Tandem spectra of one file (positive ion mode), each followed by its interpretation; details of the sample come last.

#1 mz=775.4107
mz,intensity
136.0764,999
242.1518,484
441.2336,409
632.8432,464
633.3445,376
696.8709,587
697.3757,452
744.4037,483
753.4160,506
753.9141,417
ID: Small ions: 136.0764 C8H10NO+. No formula scored well. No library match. Retention time: 208 s.

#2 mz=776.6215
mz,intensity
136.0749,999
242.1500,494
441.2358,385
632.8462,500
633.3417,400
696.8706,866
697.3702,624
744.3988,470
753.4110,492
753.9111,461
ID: No formula scored well. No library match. Retention time: 208 s.

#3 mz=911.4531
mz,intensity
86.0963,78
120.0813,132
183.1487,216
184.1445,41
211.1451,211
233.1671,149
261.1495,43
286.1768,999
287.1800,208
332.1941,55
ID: Small ions: 120.0813 C8H10N+, 86.0963 C5H12N+. No formula scored well. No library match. Retention time: 221 s.

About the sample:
Organism or sample type: Homo sapiens
Mass spectrometer: maXis
Study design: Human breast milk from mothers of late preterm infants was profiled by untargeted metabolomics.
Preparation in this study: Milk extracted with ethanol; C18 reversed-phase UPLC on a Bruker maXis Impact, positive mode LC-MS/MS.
Method: C18 RP-UPLC, positive mode, Bruker maXis Impact
Extract: ethanol
Clinical group: healthy
Material: breast milk
Keywords: SEED, untargeted metabolomics, human breast milk
Accession: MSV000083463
